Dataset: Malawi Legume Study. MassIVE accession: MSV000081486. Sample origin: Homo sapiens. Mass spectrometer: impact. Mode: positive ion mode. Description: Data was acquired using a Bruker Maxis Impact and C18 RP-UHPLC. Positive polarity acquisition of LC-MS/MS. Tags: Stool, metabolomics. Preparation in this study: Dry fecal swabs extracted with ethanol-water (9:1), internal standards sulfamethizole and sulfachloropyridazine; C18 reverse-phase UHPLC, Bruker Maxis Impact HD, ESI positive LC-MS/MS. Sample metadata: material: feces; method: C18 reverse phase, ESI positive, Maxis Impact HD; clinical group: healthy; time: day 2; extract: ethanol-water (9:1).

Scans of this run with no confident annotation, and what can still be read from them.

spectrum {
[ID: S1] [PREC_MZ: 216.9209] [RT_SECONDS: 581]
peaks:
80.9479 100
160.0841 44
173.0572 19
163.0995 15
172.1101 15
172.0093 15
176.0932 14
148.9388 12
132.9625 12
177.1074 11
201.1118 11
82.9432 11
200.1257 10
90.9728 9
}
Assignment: Best ion formula, uncertain: C5H4Cl3O3+. A better scan would help confirm this.

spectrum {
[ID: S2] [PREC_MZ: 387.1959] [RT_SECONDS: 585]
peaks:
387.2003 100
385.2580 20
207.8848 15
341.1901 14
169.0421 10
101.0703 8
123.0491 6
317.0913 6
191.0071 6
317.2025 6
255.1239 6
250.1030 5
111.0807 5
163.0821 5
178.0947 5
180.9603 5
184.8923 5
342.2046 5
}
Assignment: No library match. Formula: undetermined. Losses from the precursor: CH2O2 to 341.1901. Small ions: 101.0703 C4H9N2O+.

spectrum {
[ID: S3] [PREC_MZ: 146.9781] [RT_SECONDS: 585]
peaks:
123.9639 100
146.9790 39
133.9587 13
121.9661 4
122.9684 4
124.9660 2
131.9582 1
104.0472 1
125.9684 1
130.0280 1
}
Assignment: Reads as inorganic or metal-containing ion.

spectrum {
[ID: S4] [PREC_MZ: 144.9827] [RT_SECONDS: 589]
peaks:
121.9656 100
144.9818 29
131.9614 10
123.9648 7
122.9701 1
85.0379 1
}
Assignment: Reads as inorganic or metal-containing ion.

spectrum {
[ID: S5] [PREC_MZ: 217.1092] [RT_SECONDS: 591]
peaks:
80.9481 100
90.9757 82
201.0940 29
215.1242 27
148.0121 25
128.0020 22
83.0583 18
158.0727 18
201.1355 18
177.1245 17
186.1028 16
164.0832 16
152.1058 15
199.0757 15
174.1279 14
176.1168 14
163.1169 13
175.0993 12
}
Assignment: Reads as inorganic or metal-containing ion. A better scan would help confirm this.

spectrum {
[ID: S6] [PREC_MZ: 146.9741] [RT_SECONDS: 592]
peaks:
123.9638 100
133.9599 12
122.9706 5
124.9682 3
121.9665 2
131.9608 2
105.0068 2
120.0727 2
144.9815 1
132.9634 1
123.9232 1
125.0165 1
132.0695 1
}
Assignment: Reads as inorganic or metal-containing ion.

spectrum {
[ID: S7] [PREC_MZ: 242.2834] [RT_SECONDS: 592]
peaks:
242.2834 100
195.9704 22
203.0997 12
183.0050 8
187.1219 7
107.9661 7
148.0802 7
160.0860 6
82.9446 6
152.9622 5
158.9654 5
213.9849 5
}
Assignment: Best ion formula, uncertain: C16H36N+.

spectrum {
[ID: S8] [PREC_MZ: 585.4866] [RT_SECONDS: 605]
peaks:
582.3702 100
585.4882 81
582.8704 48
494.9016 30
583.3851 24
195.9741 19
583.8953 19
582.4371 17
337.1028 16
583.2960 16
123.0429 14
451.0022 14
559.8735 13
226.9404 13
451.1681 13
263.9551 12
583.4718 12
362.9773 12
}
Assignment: Best ion formula, uncertain: C36H66NaO4+. A better scan would help confirm this. Much of the strong signal is not assigned to this ion.

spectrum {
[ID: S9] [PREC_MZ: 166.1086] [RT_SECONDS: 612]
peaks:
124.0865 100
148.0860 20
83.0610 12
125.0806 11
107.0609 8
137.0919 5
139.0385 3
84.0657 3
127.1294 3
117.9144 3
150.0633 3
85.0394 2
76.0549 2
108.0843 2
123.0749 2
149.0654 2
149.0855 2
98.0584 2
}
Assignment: Best ion formula, uncertain: C7H12N5+. The call may need more than this one scan.
Structure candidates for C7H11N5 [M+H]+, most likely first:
12% 2-(4,6-dimethylpyrimidin-2-yl)guanidine, Cc1cc(C)nc(N=C(N)N)n1
4% 2-(2,6-dimethylpyrimidin-4-yl)guanidine, Cc1cc(N=C(N)N)nc(C)n1
84% none of these
Peak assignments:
m/z 83.0610 C4H7N2+ (C3H5N3 lost)
m/z 107.0609 C6H7N2+ (CH5N3 lost)
m/z 124.0865 C6H10N3+ (CH2N2 lost)

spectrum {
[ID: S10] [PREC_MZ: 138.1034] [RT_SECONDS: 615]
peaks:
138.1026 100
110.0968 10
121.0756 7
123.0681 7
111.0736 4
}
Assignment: Ion C7H12N3+, likely [M+H]+ of C7H11N3; structure open.

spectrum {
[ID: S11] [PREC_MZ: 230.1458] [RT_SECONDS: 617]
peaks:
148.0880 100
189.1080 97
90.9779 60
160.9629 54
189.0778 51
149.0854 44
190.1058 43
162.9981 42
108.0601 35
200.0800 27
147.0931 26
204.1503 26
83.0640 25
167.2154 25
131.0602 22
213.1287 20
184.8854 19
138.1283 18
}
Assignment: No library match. Formula: undetermined.

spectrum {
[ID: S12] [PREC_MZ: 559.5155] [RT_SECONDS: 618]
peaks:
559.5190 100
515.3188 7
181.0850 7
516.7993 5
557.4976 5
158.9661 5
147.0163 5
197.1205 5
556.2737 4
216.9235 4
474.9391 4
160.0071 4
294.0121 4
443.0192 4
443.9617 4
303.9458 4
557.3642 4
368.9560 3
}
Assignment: Best ion formula, uncertain: C34H68N2NaO2+. This ion alone may not settle the call.

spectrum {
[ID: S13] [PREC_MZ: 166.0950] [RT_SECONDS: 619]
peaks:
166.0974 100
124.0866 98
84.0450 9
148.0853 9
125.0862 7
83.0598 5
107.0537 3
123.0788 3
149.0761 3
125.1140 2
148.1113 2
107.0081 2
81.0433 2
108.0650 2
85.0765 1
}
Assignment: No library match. Ranked ion formulas (unconfirmed): C6H13N3NaO+ 0.18. Small ions: 84.0450 C4H6NO+.

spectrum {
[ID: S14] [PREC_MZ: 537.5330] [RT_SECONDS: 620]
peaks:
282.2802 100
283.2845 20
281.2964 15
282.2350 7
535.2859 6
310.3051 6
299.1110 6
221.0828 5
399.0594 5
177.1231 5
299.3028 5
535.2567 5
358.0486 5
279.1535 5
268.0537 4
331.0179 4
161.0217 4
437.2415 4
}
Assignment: [M+H]+ of C34H68N2O2; a weak lead is N-[2-(hexadecanoylamino)ethyl]hexadecanamide, CCCCCCCCCCCCCCCC(=O)NCCNC(=O)CCCCCCCCCCCCCCC or something close to it. Class: Fatty Acyls. A better scan would help confirm this.
Structure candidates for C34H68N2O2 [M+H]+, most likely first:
53% N-[2-(hexadecanoylamino)ethyl]hexadecanamide, CCCCCCCCCCCCCCCC(=O)NCCNC(=O)CCCCCCCCCCCCCCC
47% none of these
Peak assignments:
m/z 281.2964 C18H37N2+
m/z 282.2802 C18H36NO+

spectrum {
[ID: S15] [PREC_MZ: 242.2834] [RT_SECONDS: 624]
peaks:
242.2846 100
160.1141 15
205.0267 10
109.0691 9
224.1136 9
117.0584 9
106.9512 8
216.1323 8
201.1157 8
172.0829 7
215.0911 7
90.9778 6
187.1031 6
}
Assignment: The ion is C16H36N+. A better scan would help confirm this.

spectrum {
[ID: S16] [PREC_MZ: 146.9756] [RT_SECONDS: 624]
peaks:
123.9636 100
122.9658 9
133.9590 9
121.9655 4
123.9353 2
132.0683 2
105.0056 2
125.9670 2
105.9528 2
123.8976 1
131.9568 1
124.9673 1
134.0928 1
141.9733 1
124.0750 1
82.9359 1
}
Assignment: Reads as inorganic or metal-containing ion.

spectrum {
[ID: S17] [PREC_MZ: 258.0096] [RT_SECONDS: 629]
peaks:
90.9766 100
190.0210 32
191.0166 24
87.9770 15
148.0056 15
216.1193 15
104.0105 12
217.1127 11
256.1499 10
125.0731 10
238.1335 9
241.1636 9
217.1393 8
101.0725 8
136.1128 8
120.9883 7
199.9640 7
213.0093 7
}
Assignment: Reads as inorganic or metal-containing ion. A better scan would help confirm this.
